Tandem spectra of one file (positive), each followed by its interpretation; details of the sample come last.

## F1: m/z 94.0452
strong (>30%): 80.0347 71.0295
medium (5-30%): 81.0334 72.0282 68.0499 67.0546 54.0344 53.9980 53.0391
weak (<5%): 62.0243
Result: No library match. No formula scored well. Observed at 2.4 min.

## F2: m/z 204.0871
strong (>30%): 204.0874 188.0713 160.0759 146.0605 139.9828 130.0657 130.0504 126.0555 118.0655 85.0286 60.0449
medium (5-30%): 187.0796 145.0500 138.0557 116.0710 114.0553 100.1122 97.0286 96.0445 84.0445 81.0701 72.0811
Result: Ion formula probably C8H14NO5+. Estimated probability 0.83. Observed at 2.4 min.
Peaks: 204.0874 = C8H14NO5+ (precursor) | 145.0500 = C6H9O4+ (C2H5NO lost) | 138.0557 = C7H8NO2+ (CH6O3 lost) | 130.0504 = C5H8NO3+ (C3H6O2 lost) | 126.0555 = C6H8NO2+ (C2H6O3 lost) | 116.0710 = C5H10NO2+ (C3H4O3 lost) | 114.0553 = C5H8NO2+ (C3H6O3 lost) | 97.0286 = C5H5O2+ | 96.0445 = C5H6NO+ | 85.0286 = C4H5O2+ | 84.0445 = C4H6NO+ | 81.0701 = C6H9+ | 72.0811 = C4H10N+ | 60.0449 = C2H6NO+

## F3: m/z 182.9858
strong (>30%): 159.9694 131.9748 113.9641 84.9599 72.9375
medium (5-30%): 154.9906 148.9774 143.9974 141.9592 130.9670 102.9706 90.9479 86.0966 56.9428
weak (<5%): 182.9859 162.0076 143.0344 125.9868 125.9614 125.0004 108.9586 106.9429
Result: Reads as inorganic or metal-containing ion. Estimated probability 0.80. Observed at 2.4 min.

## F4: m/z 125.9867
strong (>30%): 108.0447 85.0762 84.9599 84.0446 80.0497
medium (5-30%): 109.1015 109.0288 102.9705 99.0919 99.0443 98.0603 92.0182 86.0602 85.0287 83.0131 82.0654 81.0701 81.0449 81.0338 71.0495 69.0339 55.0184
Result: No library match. No formula scored well. Observed at 2.4 min.

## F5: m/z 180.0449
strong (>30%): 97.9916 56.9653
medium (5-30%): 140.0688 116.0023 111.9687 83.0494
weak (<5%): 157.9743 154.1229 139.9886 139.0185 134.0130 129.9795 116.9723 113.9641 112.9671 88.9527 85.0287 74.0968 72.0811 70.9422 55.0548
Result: Likely calcium adduct ion: CaC6H10N3O+. Estimated probability 0.52. Observed at 2.4 min.

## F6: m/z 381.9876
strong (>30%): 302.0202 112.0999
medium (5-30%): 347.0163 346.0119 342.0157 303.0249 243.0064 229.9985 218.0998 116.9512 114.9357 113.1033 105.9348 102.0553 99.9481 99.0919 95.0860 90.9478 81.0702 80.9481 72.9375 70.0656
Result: Likely iron adduct ion: FeC13H12NO9+. Estimated probability 0.66. Observed at 2.4 min.

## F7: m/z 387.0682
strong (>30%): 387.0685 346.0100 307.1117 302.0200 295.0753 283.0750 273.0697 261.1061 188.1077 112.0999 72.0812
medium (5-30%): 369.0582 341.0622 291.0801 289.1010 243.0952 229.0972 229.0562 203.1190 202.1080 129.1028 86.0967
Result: Likely calcium adduct ion: CaC17H19N2O4S+. Estimated probability 0.55. Observed at 2.5 min.

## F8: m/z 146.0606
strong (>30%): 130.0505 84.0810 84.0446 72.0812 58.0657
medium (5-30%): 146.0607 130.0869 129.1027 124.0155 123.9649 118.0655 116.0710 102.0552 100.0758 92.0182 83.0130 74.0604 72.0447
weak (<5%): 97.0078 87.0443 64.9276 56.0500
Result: The ion is C9H8NO+. This scan alone may not settle the call. Much of the strong signal is not assigned to this ion. Observed at 2.5 min.

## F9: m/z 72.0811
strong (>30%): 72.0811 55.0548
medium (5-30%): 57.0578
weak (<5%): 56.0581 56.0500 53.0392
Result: Ion formula probably C4H10N+. Possibly formed in the source. Estimated probability 0.87. Observed at 2.5 min.
Peaks: 72.0811 = C4H10N+ (precursor) | 56.0500 = C3H6N+ (CH4 lost) | 55.0548 = C4H7+ (NH3 lost)

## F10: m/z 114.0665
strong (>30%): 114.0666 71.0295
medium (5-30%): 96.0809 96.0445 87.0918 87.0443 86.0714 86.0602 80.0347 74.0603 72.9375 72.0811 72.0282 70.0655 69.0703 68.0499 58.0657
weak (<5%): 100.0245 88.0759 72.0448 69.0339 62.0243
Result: Ion formula probably C4H8N3O+. This spectrum alone may not be enough to confirm it. Much of the strong signal is not assigned to this ion. Observed at 2.5 min.

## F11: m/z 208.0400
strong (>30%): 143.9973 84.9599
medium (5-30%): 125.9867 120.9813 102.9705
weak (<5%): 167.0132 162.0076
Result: Likely calcium adduct ion: CaC7H10N3O2+. Estimated probability 0.80. Observed at 2.5 min.

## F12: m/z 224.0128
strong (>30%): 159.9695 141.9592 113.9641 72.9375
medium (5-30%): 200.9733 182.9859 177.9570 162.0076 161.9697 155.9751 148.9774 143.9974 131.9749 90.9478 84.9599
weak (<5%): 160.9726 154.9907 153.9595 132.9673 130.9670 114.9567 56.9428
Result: Reads as inorganic or metal-containing ion. Estimated probability 0.80. Observed at 2.5 min.

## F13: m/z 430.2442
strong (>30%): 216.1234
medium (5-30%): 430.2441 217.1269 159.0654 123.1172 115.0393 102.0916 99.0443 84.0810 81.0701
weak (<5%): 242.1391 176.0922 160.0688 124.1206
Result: Likely COC(=O)CCC(=O)OCCN1C(C)(C)CC(OC(=O)CCC(=O)OC)CC1(C)C (C21H35NO8, [M+H]+). Likely class: Carboxylic acids and derivatives. Estimated probability 0.78. Observed at 2.5 min.
Candidates for C21H35NO8 [M+H]+, with the chance of each: COC(=O)CCC(=O)OCCN1C(C)(C)CC(OC(=O)CCC(=O)OC)CC1(C)C: 78% | none of these: 22%
Peaks: 430.2441 = C21H36NO8+ (precursor) | 216.1234 = C10H18NO4+ | 176.0922 = C7H14NO4+ | 159.0654 = C7H11O4+ from *CCOC(=O)CCC(=O)OC | 123.1172 = C9H15+ | 115.0393 = C5H7O3+ from *C(=O)CCC(=O)OC | 102.0916 = C5H12NO+ | 99.0443 = C5H7O2+ | 84.0810 = C5H10N+ tetrahydropyridinium (piperidine type) | 81.0701 = C6H9+

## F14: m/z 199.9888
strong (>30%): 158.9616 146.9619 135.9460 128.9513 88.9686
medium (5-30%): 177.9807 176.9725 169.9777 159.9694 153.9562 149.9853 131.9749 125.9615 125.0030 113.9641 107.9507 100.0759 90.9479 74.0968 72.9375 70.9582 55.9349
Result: Reads as inorganic or metal-containing ion. Estimated probability 0.80. Observed at 2.6 min.

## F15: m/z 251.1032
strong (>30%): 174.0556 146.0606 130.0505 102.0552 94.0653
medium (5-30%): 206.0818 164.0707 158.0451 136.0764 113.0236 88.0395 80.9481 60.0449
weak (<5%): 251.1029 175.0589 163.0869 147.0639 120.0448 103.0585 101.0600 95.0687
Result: [M+H]+ of C12H14N2O4; a weak lead is methyl 4-(2-aminophenyl)-2-formamido-4-oxobutanoate, COC(=O)C(CC(=O)c1ccccc1N)NC=O or something close to it. Likely class: Carboxylic acids and derivatives. Estimated probability 0.51. Observed at 2.6 min.
Candidates for C12H14N2O4 [M+H]+, with the chance of each: methyl 4-(2-aminophenyl)-2-formamido-4-oxobutanoate, COC(=O)C(CC(=O)c1ccccc1N)NC=O: 34% | none of these: 66%
Peaks: 251.1029 = C12H15N2O4+ (precursor) | 206.0818 = C11H12NO3+ (CH3NO lost) | 174.0556 = C10H8NO2+ (C2H7NO2 lost) | 164.0707 = C9H10NO2+ (C3H5NO2 lost) | 158.0451 = C6H8NO4+ (C6H7N lost) | 146.0606 = C9H8NO+ | 136.0764 = C8H10NO+ | 130.0505 = C5H8NO3+ | 113.0236 = C5H5O3+ | 102.0552 = C4H8NO2+ | 94.0653 = C6H8N+ | 88.0395 = C3H6NO2+ | 60.0449 = C2H6NO+

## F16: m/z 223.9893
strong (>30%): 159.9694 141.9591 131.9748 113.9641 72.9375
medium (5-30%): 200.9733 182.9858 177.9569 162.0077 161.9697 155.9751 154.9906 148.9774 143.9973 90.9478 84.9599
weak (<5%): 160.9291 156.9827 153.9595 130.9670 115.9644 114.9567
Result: Reads as inorganic or metal-containing ion. Estimated probability 0.80. Observed at 2.6 min.

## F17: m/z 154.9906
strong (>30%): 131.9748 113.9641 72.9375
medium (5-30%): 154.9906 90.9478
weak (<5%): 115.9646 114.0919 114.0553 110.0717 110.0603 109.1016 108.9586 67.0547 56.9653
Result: Reads as inorganic or metal-containing ion. Estimated probability 0.80. Observed at 2.6 min.

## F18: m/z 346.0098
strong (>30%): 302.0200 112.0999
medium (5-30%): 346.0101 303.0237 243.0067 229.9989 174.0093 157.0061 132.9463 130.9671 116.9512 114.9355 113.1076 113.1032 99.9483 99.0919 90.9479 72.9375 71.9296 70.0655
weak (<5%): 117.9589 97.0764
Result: Likely iron adduct ion: FeC10H14N2O8+. Estimated probability 0.67. Observed at 2.6 min.

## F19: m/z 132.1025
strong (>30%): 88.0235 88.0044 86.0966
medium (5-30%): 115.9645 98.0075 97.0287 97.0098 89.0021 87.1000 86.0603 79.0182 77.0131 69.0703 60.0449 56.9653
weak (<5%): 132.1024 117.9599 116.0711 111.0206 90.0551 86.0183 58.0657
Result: [M+H]+ of C6H13NO2; a weak lead is Leucine, CC(C)CC(N)C(=O)O or something close to it. Much of the strong signal is not assigned to this ion. Observed at 2.6 min.

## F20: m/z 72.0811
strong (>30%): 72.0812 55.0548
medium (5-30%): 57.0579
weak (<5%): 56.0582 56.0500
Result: Ion formula probably C4H10N+. Possibly formed in the source. Estimated probability 0.87. Observed at 2.7 min.
Peaks: 72.0812 = C4H10N+ (precursor) | 56.0500 = C3H6N+ (CH4 lost) | 55.0548 = C4H7+ (NH3 lost)

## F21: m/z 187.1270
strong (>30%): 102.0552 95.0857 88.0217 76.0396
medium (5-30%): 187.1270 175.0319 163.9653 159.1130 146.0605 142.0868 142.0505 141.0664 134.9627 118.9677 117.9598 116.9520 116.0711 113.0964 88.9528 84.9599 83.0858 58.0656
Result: Ion formula probably C9H19N2S+. This spectrum alone may not be enough to confirm it. Much of the strong signal is not assigned to this ion. Observed at 2.7 min.

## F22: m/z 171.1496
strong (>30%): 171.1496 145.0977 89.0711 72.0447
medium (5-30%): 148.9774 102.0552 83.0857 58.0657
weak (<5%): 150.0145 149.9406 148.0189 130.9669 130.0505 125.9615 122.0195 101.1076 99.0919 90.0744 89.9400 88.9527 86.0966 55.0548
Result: Ion formula probably C9H19N2O+. Estimated probability 0.53. Observed at 2.7 min.
Candidates for C9H18N2O [M+H]+, with the chance of each: 3-Cyclohexyl-1,1-dimethylurea, CN(C)C(=O)NC1CCCCC1: 11% | none of these: 89%
Peaks: 171.1496 = C9H19N2O+ (precursor) | 89.0711 = C3H9N2O+ (C6H10 lost) | 86.0966 = C5H12N+ (C4H7NO lost) | 83.0857 = C6H11+ (C3H8N2O lost) | 72.0447 = C3H6NO+ (C6H13N lost) | 58.0657 = C3H8N+ | 55.0548 = C4H7+

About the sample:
Source: Mus musculus
Instrument: Q Exactive
Preparation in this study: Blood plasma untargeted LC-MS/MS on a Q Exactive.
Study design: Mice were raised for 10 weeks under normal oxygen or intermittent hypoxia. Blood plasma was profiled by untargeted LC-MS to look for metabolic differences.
Material: blood plasma
Time: 10 weeks
Dataset: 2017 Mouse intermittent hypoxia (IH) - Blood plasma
Tags: intermittent hypoxia, Blood plasma
